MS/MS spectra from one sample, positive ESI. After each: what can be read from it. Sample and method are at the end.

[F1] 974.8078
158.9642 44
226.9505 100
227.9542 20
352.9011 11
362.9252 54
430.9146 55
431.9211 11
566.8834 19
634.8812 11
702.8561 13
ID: Likely salt cluster ion: C14H14O28Na15+. This scan alone may not settle the call. Retention time: 9.6 min.

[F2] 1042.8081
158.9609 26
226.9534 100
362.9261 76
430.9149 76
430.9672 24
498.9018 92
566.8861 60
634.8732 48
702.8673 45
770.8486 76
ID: Ion formula probably C64H109NNaO8+. Another ion of the same compound would help confirm this. Much of the strong signal is not assigned to this ion. Retention time: 9.6 min.

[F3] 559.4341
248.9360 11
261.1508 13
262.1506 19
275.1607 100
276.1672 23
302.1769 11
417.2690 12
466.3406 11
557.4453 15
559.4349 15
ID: The ion is C35H59O5+. This scan alone may not settle the call. Much of the strong signal is not assigned to this ion. Retention time: 8.7 min.

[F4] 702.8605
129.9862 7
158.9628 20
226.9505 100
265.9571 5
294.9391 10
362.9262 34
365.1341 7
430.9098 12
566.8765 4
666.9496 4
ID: Likely salt cluster ion: C7H14O21P2Na9+. Retention time: 9.5 min.

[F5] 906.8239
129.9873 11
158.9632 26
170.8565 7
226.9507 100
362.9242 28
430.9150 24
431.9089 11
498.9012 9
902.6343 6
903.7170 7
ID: Likely salt cluster ion: C13H13O26Na14+. This scan alone may not settle the call. Retention time: 9.6 min.

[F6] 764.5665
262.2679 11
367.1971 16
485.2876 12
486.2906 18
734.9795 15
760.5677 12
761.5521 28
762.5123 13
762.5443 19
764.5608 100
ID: Ion formula probably C42H79NNaO9+. Another ion of the same compound would help confirm this. Retention time: 8.7 min.

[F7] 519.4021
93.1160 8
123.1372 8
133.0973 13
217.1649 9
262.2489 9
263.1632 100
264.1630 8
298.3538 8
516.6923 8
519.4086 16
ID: Ion formula probably C32H55O5+. This scan alone may not settle the call. Retention time: 8.7 min.
Annotated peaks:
- 263.1632 C16H23O3+
- 519.4086 precursor

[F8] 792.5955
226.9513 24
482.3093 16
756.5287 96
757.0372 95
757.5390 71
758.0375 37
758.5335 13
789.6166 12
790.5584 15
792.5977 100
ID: Ion formula probably C44H83NNaO9+. Another ion of the same compound would help confirm this. Much of the strong signal is not assigned to this ion. Retention time: 9.4 min.

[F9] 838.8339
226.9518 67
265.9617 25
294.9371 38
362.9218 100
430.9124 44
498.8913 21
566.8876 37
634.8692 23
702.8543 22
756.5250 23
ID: Likely salt cluster ion: C12H8O20F6Na11+. This scan alone may not settle the call. Retention time: 9.5 min.

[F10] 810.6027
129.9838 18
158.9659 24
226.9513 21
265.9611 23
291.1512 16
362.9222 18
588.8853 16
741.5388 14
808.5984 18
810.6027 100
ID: Ion formula probably C46H85NO8P+. This scan alone may not settle the call. Retention time: 9.0 min.

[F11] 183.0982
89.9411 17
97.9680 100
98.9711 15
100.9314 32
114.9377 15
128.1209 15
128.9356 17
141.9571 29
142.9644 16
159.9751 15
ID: Ion formula probably C6H11N6O+. This spectrum alone may not be enough to confirm it. Much of the strong signal is not assigned to this ion. Retention time: 9.9 min.

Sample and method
Species named by the depositors: Homo sapiens
Mass spectrometer: maXis
Preparation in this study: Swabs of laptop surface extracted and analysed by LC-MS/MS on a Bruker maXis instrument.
Study design: Swab samples were collected from a laptop surface and analysed by LC-MS/MS to profile surface chemistry.
Run details: material: laptop surface swab; setting: laptop surface
Data set: laptop v3
